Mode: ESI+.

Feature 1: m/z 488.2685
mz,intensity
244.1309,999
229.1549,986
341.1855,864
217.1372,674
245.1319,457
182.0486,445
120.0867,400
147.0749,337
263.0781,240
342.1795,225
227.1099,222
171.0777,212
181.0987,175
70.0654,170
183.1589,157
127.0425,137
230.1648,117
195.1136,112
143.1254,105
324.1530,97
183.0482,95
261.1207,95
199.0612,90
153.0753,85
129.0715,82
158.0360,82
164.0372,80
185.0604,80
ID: Ion formula probably C21H38N5O8+. The call may need more than this one scan. Estimated probability 0.59. It comes off at 2.0 min.
Fragment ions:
70.0654 C4H8N+
129.0715 C10H9+
171.0777 C7H11N2O3+
181.0987 C9H13N2O2+
183.1589 C9H19N4+
185.0604 C12H9O2+
195.1136 C10H15N2O2+
227.1099 C8H19O7+
229.1549 C11H21N2O3+
230.1648 C14H20N3+

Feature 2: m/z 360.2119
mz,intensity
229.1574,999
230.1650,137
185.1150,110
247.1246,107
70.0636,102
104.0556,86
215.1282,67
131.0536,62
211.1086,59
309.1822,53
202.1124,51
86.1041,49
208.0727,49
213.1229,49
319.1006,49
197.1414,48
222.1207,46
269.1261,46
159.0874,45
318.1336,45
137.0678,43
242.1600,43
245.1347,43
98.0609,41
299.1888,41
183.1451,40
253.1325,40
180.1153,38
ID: Ion formula probably C16H30N3O6+. The call may need more than this one scan. Estimated probability 0.53. It comes off at 2.3 min.
Fragment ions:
70.0636 C4H8N+
98.0609 C5H8NO+
211.1086 C10H15N2O3+
213.1229 C10H17N2O3+
215.1282 C11H19O4+
230.1650 C14H20N3+

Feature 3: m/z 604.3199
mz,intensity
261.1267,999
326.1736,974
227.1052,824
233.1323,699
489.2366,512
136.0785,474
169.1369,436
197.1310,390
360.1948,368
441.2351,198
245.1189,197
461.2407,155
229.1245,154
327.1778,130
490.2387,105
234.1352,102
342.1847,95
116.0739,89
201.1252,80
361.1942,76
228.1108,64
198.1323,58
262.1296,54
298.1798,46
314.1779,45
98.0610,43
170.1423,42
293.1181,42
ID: [M+H]+ of C29H42N6O8; probably CC(C)C(N)C(=O)N1CCCC1C(=O)NC(Cc1ccc(O)cc1)C(=O)N1CCCC1C(=O)NC(CCC(N)=O)C(=O)O or a near isomer. Class: Polypeptides. The selected precursor is its M+1 isotope peak. Estimated probability 0.73. It comes off at 2.3 min.

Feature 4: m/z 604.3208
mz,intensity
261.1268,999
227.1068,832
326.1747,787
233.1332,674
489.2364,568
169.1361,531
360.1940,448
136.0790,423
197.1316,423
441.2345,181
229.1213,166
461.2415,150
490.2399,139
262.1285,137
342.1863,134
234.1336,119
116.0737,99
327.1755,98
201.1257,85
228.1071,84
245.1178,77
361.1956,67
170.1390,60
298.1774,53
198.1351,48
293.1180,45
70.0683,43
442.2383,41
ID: [M+H]+ of C29H42N6O8; a weak lead is CC(C)C(N)C(=O)N1CCCC1C(=O)NC(Cc1ccc(O)cc1)C(=O)N1CCCC1C(=O)NC(CCC(N)=O)C(=O)O or something close to it. Class: Polypeptides. The selected precursor is its M+1 isotope peak. Estimated probability 0.70. It comes off at 2.3 min.

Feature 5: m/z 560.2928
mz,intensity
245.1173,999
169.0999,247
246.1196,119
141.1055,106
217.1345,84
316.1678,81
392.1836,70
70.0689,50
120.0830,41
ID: Ion C24H42N5O10+, likely [M+H]+ of C24H41N5O10; structure open. This scan alone may not settle the call. Estimated probability 0.75. It comes off at 2.4 min.
Fragment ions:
169.0999 C13H13+
217.1345 C13H17N2O+
245.1173 C15H17O3+
Ranked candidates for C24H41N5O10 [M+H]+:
CCC(C)C(NC(=O)C(CCC(=O)O)NC(=O)C(N)C(C)O)C(=O)N1CCCC1C(=O)NC(C(=O)O)C(C)O (in silico): 0.09
CC(C)CC(NC(=O)C(CCC(=O)O)NC(=O)C(N)C(C)O)C(=O)N1CCCC1C(=O)NC(C(=O)O)C(C)O (in silico): 0.05
other: 0.86

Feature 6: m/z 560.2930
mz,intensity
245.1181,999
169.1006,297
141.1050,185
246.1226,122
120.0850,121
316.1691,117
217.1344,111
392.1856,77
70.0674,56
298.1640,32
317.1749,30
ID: Ion C24H42N5O10+, likely [M+H]+ of C24H41N5O10; structure open. Class: Polypeptides. This scan alone may not settle the call. Estimated probability 0.81. It comes off at 2.4 min.
Fragment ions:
169.1006 C13H13+
217.1344 C13H17N2O+
245.1181 C15H17O3+
316.1691 C10H26N3O8+
Ranked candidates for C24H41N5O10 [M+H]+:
CCC(C)C(NC(=O)C(CCC(=O)O)NC(=O)C(N)C(C)O)C(=O)N1CCCC1C(=O)NC(C(=O)O)C(C)O (in silico): 0.10
CC(C)CC(NC(=O)C(CCC(=O)O)NC(=O)C(N)C(C)O)C(=O)N1CCCC1C(=O)NC(C(=O)O)C(C)O (in silico): 0.06
other: 0.84

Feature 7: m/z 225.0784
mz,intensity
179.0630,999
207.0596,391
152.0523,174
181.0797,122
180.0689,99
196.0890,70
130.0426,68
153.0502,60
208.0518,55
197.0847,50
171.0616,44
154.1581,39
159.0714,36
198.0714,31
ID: Ion formula probably C12H9N4O+. Some main peaks are unassigned, so the spectrum may be mixed. It comes off at 2.9 min.

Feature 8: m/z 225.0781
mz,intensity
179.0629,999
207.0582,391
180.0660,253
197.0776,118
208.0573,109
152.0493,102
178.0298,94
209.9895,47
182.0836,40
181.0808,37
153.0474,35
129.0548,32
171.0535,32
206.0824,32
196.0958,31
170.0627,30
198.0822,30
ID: Ion formula probably C12H9N4O+. This scan alone may not settle the call. Some main peaks are unassigned, so the spectrum may be mixed. It comes off at 3.0 min.

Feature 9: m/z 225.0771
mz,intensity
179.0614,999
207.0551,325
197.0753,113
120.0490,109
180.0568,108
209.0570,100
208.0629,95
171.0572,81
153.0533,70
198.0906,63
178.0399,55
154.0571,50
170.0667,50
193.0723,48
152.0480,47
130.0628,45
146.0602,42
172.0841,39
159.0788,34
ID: Ion formula probably C12H9N4O+. It comes off at 3.3 min.

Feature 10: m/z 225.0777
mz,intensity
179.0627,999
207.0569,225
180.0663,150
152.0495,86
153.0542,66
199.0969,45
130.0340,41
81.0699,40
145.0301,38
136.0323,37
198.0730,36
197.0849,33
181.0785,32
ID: Ion formula probably C12H9N4O+. Some main peaks are unassigned, so the spectrum may be mixed. It comes off at 3.3 min.

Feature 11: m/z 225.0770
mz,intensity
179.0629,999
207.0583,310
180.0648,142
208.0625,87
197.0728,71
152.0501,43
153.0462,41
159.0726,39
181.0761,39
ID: Ion formula probably C12H9N4O+. Some main peaks are unassigned, so the spectrum may be mixed. It comes off at 3.4 min.

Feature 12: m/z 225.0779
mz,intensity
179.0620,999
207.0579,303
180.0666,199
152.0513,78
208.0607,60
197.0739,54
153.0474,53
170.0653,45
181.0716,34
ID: Ion formula probably C12H9N4O+. It comes off at 3.5 min.

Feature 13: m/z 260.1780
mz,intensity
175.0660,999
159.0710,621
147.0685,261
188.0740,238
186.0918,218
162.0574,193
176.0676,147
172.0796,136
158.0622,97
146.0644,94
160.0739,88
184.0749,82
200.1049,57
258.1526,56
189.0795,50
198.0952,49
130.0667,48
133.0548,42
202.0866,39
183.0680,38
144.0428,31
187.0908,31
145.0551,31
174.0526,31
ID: Ion formula probably C15H22N3O+. The call may need more than this one scan. It comes off at 3.6 min.

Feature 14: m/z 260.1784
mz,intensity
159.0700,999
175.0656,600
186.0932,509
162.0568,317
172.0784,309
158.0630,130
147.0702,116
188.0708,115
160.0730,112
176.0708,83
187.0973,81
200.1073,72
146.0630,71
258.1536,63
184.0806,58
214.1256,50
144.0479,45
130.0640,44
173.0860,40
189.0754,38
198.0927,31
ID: Ion formula probably C15H22N3O+. The call may need more than this one scan. It comes off at 3.8 min.

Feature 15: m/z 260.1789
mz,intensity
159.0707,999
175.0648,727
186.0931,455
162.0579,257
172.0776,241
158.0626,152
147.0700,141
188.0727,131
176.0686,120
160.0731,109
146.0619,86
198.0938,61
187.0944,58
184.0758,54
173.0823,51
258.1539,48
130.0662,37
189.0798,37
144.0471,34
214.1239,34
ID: Ion formula probably C15H22N3O+. The call may need more than this one scan. It comes off at 3.8 min.

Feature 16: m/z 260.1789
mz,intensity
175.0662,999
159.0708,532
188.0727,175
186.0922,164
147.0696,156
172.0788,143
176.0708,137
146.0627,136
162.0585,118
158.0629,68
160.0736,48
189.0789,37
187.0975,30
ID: Ion formula probably C15H22N3O+. The call may need more than this one scan. It comes off at 3.9 min.

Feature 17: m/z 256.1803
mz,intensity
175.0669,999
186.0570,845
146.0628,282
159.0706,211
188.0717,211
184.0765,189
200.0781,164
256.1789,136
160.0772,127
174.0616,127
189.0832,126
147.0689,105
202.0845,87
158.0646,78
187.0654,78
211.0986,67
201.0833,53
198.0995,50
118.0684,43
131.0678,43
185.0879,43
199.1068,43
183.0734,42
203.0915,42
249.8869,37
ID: Likely calcium adduct ion: CaC12H28N2O+. This scan alone may not settle the call. Estimated probability 0.78. It comes off at 4.2 min.

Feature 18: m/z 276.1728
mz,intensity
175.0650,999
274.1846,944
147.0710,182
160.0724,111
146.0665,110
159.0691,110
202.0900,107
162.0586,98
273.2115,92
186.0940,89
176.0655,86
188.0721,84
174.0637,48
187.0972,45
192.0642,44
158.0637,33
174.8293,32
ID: Likely calcium adduct ion: CaC16H28O+. Estimated probability 0.73. It comes off at 4.2 min.

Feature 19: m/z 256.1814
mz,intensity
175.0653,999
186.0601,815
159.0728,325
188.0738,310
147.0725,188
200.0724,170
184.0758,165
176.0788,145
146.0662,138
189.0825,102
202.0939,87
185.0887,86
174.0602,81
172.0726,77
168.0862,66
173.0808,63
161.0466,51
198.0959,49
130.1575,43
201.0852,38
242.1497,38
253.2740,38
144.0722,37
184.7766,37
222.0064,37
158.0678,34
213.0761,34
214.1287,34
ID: Likely calcium adduct ion: CaC12H28N2O+. Estimated probability 0.80. It comes off at 4.2 min.

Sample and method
Sample origin: Pseudomonas aeruginosa
Mass spectrometer: microTOF LC
Genotype: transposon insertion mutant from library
Extract: ethyl acetate/methanol
Strain: PA14
Study: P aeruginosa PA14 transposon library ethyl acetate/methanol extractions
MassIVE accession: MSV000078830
